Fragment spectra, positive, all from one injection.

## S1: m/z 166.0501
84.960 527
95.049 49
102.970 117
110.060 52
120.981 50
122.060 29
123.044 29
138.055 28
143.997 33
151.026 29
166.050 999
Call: Reads as calcium adduct ion (CaC2H12N3O3+). Confidence 0.59. RT = 2.7 min

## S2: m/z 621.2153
85.029 44 C4H5O2+
87.045 25 C4H7O2+
89.061 66 C4H9O2+
113.022 33 C3H6NaO3+
133.087 26 C6H13O3+
140.070 102
185.045 67 C8H9O5+
201.037 116 C6H10NaO6+
203.053 140 C6H12NaO6+
217.050 25 C12H9O4+
232.071 614 C11H13NaO4+•
233.081 217 C13H13O4+
287.055 275 C15H11O6+
288.059 78
411.142 223 C21H24NaO7+
412.151 56
621.215 999 C28H38NaO14+ (precursor)
Call: Ion C28H38NaO14+, likely [M+Na]+ of C28H38O14; structure open. Confidence 0.98. RT = 2.5 min.
Structure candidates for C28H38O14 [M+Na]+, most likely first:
COc1cc(C(OC2OC(CO)C(O)C(O)C2O)C(CO)Oc2c(OC)cc(C=CCO)cc2OC)cc(OC)c1O 0.09
COc1cc(C(O)C(COC2OC(CO)C(O)C(O)C2O)Oc2c(OC)cc(CC=CO)cc2OC)cc(OC)c1O 0.07
something else 0.84

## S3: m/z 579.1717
85.029 229 C4H5O2+
129.054 62 C6H9O3+
287.054 76 C15H11O6+
299.054 309 C16H11O6+
300.058 68
311.054 77 C17H11O6+
313.070 50 C17H13O6+
325.070 103 C18H13O6+
329.065 853 C17H13O7+
330.069 171
337.070 50 C19H13O6+
351.086 102 C20H15O6+
353.066 499 C19H13O7+
354.069 115
379.081 515
380.085 144
397.092 999 C21H17O8+
398.095 263
415.103 173 C21H19O9+
416.107 48
433.113 514 C21H21O10+
434.116 157
Call: [M+H]+ of C27H30O14; a weak lead is CC1OC(OC2C(c3c(O)cc4oc(-c5ccc(O)c(O)c5)cc(=O)c4c3O)OC(C)C(O)C2O)C(O)C(O)C1O or something close to it. Class: Flavonoids. Confidence 0.51. RT = 2.7 min.
Structure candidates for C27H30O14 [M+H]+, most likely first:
CC1OC(OC2C(c3c(O)cc4oc(-c5ccc(O)c(O)c5)cc(=O)c4c3O)OC(C)C(O)C2O)C(O)C(O)C1O 0.11
something else 0.89

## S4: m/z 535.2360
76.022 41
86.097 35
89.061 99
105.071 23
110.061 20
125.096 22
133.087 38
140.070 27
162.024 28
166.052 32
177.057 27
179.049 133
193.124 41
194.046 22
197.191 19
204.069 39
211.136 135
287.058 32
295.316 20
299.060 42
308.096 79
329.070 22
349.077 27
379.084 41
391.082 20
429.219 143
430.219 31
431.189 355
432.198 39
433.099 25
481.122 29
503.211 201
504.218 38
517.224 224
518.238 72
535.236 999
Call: Neutral losses: H2O to 517.224, CH4O to 503.211. Low-mass fragments fit 133.087 C6H13O3+, 110.061 C6H8NO+, 89.061 C4H9O2+, 86.097 C5H12N+. RT = 2.4 min

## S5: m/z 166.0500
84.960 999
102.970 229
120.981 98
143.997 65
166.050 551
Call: Tentative composition C8H8NO3+. May be an in-source fragment. Much of the strong signal is not assigned to this ion. RT = 2.3 min

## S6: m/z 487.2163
138.093 6
143.029 16
145.063 19 C8H10NaO+
180.102 75
189.033 92
190.038 7
325.161 34 C15H26NaO6+
361.030 16
445.212 5
469.204 96 C21H34NaO10+
470.208 34
487.215 999 C21H36NaO11+ (precursor)
Call: Tentative composition C21H36NaO11+. This scan alone may not settle the call. Confidence 0.76. RT = 2.6 min

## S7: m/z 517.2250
85.029 20 C4H5O2+
147.045 14 C9H7O2+
148.062 13
163.041 32
166.052 15
175.041 13
207.065 59 C11H11O4+
232.072 79
233.077 35
276.123 15
306.134 21
355.177 34 C18H27O7+
485.199 295 C21H34NaO11+
486.202 96
517.225 999 C22H38NaO12+ (precursor)
Call: Ion C22H38NaO12+, likely [M+Na]+ of C22H38O12; structure open. Confidence 0.86. RT = 2.8 min

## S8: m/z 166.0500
84.960 257
95.049 111 C6H7O+
102.970 23
110.060 51 C6H8NO+
122.060 107 C7H8NO+
123.044 154 C7H7O2+
124.047 15
125.986 11
138.055 32 C7H8NO2+
141.055 23
151.027 24
166.050 999 C8H8NO3+ (precursor)
Call: Ion formula C8H8NO3+; adduct and structure open. Class: Benzoxazoles. May be an in-source fragment. Confidence 1.00. RT = 2.4 min

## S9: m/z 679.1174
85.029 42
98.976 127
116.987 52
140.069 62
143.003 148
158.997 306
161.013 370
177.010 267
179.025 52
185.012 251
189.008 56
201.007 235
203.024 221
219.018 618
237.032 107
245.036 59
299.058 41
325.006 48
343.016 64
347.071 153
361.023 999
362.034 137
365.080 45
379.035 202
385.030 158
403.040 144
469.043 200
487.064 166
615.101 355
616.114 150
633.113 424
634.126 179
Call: Neutral losses: CH2O2 to 633.113, CH2O2 + H2O to 615.101. Candidate ion formulas, none certain: C26H33O17P2+, score 0.09. RT = 2.7 min

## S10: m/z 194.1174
79.054 36 C6H7+
81.070 130 C6H9+
91.054 37 C7H7+
93.070 90 C7H9+
95.049 55 C6H7O+
95.085 47 C7H11+
107.049 44 C7H7O+
107.086 48 C8H11+
110.060 95 C6H8NO+
113.964 109
117.070 23 C9H9+
131.086 24 C10H11+
131.974 47
133.101 59 C10H13+
135.044 541 C8H7O2+
135.117 61 C10H15+
136.048 45
145.028 83
149.047 28
149.133 45
149.961 22
150.055 111 C8H8NO2+
154.123 47
159.117 41
166.050 162
177.055 131
177.127 29
178.050 147
194.118 999 C11H16NO2+ (precursor)
Call: Tentative composition C11H16NO2+. Confidence 0.79. RT = 2.7 min

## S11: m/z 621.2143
107.049 261 C7H7O+
112.077 93
127.041 88
140.068 130
150.055 298
205.048 183 C9H10NaO4+
232.075 392 C13H12O4+•
233.080 80
249.076 70 C13H13O5+
287.055 999 C15H11O6+
288.058 200
381.116 237
395.131 202 C17H24NaO9+
459.163 173 C22H28NaO9+
621.216 819 C28H38NaO14+ (precursor)
Call: [M+Na]+ of C28H38O14; a weak lead is COc1cc(C=CCO)cc(OC)c1OC(CO)C(O)c1cc(OC)c(OC2OC(CO)C(O)C(O)C2O)c(OC)c1 or something close to it. Confidence 0.51. RT = 2.3 min.
Structure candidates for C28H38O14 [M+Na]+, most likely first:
COc1cc(C=CCO)cc(OC)c1OC(CO)C(O)c1cc(OC)c(OC2OC(CO)C(O)C(O)C2O)c(OC)c1 0.07
COc1cc(C(O)C(COC2OC(CO)C(O)C(O)C2O)Oc2c(OC)cc(CC=CO)cc2OC)cc(OC)c1O 0.05
something else 0.88

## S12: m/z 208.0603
79.054 43 C6H7+
84.960 122
95.049 128 C6H7O+
109.065 46 C7H9O+
120.044 217 C7H6NO+
122.036 53
125.060 62 C7H9O2+
134.024 50 C7H4NO2+
143.997 48
149.047 233 C8H7NO2+•
150.019 77 C7H4NO3+
165.042 221 C8H7NO3+•
166.050 999 C8H8NO3+
167.053 218
178.050 46 C9H8NO3+
Call: Tentative composition C10H10NO4+. Confidence 0.81. RT = 2.4 min

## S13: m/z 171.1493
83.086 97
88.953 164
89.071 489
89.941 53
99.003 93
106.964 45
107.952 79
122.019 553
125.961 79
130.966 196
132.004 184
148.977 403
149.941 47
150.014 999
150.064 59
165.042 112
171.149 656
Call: Tentative composition C9H19N2O+. This spectrum alone may not be enough to confirm it. Much of the strong signal is not assigned to this ion. RT = 2.6 min

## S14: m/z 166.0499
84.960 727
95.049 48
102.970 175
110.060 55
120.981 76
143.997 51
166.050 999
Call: Reads as calcium adduct ion (CaC2H12N3O3+). Confidence 0.59. RT = 2.8 min

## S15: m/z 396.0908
84.045 93 C4H6NO+
85.029 376 C4H5O2+
87.008 80 C3H3O3+
97.029 316 C5H5O2+
99.045 63 C5H7O2+
105.019 105 C3H5O4+
109.030 311
110.072 118
127.039 444 C6H7O3+
132.044 999 C8H6NO+
134.060 585 C8H8NO+
136.063 72
150.055 684 C8H8NO2+
156.078 120 C9H11NNa+
159.030 108
176.084 68
185.042 714 C6H10NaO5+
186.049 59
187.023 60 C7H7O6+
202.951 67
221.119 171
231.052 289
287.240 80
307.206 407
316.170 101
334.214 98
352.229 347
362.174 138
370.079 76
380.222 112
Call: [M+Na]+ of C15H19NO10; a weak lead is DIMBOA + O-Hex, COc1ccc2c(c1)OC(OC1OC(CO)C(O)C(O)C1O)C(=O)N2O or something close to it. This scan alone may not settle the call. Confidence 0.62. RT = 2.3 min.
Structure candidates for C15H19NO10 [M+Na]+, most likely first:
DIMBOA + O-Hex, COc1ccc2c(c1)OC(OC1OC(CO)C(O)C(O)C1O)C(=O)N2O 0.62
something else 0.38

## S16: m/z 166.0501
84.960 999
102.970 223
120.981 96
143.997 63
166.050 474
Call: Ion formula C8H8NO3+; adduct and structure open. May be an in-source fragment. Much of the strong signal is not assigned to this ion. RT = 2.5 min

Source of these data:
Organism: Zea mays with Bacillus subtilis
MS platform: Q-Exactive
Preparation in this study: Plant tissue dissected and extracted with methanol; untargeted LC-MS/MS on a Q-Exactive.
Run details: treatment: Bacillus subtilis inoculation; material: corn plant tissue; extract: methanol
Data set: Corn-Bacillus Interaction V
Tags: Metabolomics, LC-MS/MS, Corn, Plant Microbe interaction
